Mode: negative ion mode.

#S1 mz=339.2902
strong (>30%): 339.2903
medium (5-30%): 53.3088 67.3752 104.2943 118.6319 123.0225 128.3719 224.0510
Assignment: Best ion formula, uncertain: C21H39O3-. This scan alone may not settle the call. The spectrum may be mixed. Elutes at 1060 s. Collision energy 30.

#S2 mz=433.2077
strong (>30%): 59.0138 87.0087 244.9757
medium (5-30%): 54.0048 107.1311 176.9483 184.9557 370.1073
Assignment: Best ion formula, uncertain: C20H33O10-. This scan alone may not settle the call. Elutes at 1061 s. Collision energy 30.

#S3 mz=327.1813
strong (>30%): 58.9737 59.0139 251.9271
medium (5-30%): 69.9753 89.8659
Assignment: Best ion formula, uncertain: C17H27O6-. This scan alone may not settle the call. The spectrum may be mixed. Elutes at 1057 s. Collision energy 30.

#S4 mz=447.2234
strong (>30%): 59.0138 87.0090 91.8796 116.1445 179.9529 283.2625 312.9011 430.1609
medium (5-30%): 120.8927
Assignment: Best ion formula, uncertain: C21H35O10-. This scan alone may not settle the call. The spectrum may be mixed. Elutes at 1060 s. Collision energy 30.

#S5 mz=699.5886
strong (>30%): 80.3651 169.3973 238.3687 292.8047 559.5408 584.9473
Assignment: Reads as inorganic or metal-containing ion. This scan alone may not settle the call. Elutes at 1060 s. Collision energy 30.

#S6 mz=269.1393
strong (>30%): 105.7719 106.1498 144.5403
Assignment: Best ion formula, uncertain: C14H21O5-. This scan alone may not settle the call. The spectrum may be mixed. Elutes at 1058 s. Collision energy 30.

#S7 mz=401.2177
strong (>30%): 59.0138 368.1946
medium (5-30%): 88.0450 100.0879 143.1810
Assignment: Best ion formula, uncertain: C20H33O8-. The spectrum may be mixed. Elutes at 1060 s. Collision energy 30.

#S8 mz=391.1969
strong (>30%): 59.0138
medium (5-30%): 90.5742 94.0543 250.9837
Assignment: Best ion formula, uncertain: C18H31O9-. The spectrum may be mixed. Elutes at 1060 s. Collision energy 30.

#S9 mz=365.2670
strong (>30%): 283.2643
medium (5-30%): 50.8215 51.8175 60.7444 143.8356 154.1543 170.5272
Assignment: Best ion formula, uncertain: C20H38NaO4-. This ion alone may not settle the call. Elutes at 1061 s. Collision energy 30.

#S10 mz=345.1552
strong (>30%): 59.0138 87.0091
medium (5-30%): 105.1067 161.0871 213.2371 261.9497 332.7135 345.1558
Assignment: The ion is C16H25O8-. This scan alone may not settle the call. Elutes at 1063 s. Collision energy 30.

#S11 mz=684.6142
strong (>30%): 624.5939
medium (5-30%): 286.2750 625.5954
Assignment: Precursor loses C2H4O2 to 624.5939. Tentatively the lipid Cer 39:0;O3 (C39H79NO4, [M+CH3COO]-). Elutes at 1060 s. Collision energy 30.

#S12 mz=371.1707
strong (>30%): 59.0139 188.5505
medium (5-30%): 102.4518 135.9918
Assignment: The ion is C18H27O8-. This scan alone may not settle the call. The spectrum may be mixed. Elutes at 1060 s. Collision energy 30.

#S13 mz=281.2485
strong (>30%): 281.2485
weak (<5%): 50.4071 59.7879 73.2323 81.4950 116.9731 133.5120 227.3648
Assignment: Best ion formula, uncertain: C18H33O2-. This scan alone may not settle the call. Elutes at 1059 s. Collision energy 30.

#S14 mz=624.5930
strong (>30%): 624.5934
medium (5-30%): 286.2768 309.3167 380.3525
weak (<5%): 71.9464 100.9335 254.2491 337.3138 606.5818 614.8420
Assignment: Tentatively the lipid Cer 39:0;O3 (C39H79NO4, [M-H]-). This scan alone may not settle the call. Elutes at 1062 s. Collision energy 30.

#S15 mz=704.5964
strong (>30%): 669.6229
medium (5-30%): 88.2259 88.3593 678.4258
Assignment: Best ion formula, uncertain: C41H83ClNO5-. This scan alone may not settle the call. Elutes at 1060 s. Collision energy 30.

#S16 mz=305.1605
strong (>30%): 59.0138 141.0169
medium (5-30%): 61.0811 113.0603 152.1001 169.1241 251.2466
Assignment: The ion is C14H25O7-. This ion alone may not settle the call. The spectrum may be mixed. Elutes at 1060 s. Collision energy 30.

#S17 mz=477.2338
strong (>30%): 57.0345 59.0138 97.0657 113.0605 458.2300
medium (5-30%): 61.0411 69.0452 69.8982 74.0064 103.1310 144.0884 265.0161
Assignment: Best ion formula, uncertain: C22H37O11-. This scan alone may not settle the call. The spectrum may be mixed. Elutes at 1062 s. Collision energy 30.

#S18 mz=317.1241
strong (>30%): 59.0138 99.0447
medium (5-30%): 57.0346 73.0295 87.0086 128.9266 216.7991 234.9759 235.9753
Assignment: The ion is C14H21O8-. This scan alone may not settle the call. The spectrum may be mixed. Elutes at 1058 s. Collision energy 30.

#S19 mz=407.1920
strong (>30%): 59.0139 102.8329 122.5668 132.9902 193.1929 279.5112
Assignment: Best ion formula, uncertain: C18H31O10-. This scan alone may not settle the call. Much of the strong signal is not assigned to this ion. Elutes at 1061 s. Collision energy 30.

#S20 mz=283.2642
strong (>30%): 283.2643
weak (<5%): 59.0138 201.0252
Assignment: The ion is C18H35O2-. Elutes at 1058 s. Collision energy 30.

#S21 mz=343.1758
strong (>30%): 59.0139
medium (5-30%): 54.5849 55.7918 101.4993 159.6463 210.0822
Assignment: The ion is C17H27O7-. This scan alone may not settle the call. Much of the strong signal is not assigned to this ion. The spectrum may be mixed. Elutes at 1060 s. Collision energy 30.

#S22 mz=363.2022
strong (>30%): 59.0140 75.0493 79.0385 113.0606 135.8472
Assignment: The ion is C17H31O8-. This scan alone may not settle the call. The spectrum may be mixed. Elutes at 1059 s. Collision energy 30.

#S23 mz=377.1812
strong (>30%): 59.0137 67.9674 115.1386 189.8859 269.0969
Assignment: Best ion formula, uncertain: C17H29O9-. This scan alone may not settle the call. Much of the strong signal is not assigned to this ion. The spectrum may be mixed. Elutes at 1058 s. Collision energy 30.

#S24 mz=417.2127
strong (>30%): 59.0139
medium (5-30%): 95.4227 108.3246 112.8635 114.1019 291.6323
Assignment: The ion is C20H33O9-. This scan alone may not settle the call. The spectrum may be mixed. Elutes at 1063 s. Collision energy 30.

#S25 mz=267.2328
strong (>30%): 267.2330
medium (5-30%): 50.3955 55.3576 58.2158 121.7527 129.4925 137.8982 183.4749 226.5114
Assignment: Best ion formula, uncertain: C17H31O2-. This scan alone may not settle the call. Elutes at 1063 s. Collision energy 30.

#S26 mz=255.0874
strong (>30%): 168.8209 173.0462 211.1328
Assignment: Best ion formula, uncertain: C12H15O6-. This scan alone may not settle the call. The spectrum may be mixed. Elutes at 1060 s. Collision energy 30.

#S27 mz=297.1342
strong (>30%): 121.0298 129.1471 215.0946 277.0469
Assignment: Best ion formula, uncertain: C15H21O6-. This scan alone may not settle the call. The spectrum may be mixed. Elutes at 1062 s. Collision energy 30.

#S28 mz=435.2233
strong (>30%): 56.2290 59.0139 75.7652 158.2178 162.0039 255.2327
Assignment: The ion is C20H35O10-. This ion alone may not settle the call. Much of the strong signal is not assigned to this ion. Elutes at 1062 s. Collision energy 30.

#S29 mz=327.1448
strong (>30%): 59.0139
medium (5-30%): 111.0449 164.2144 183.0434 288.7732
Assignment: Peaks explained: 111.0449 C6H7O2-, 59.0139 C2H3O2-. Best ion formula, uncertain: C16H23O7-. The spectrum may be mixed. Elutes at 1059 s. Collision energy 30.

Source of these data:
Organism or sample type: Caenorhabditis elegans
MS platform: Thermo Orbitrap ID-X Tribrid
Study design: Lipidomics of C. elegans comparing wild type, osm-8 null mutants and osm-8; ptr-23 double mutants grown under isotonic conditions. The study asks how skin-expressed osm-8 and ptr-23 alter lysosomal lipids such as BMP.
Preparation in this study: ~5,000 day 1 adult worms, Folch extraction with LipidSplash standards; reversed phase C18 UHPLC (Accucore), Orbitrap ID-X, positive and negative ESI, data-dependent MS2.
Material: whole worms (day 1 adults)
Method: negative mode lipidomics, C18
Time: day 1 adult
Genotype: osm-8(dr170) mutant
Medium: NGM plates with OP50, 51 mM NaCl
Study: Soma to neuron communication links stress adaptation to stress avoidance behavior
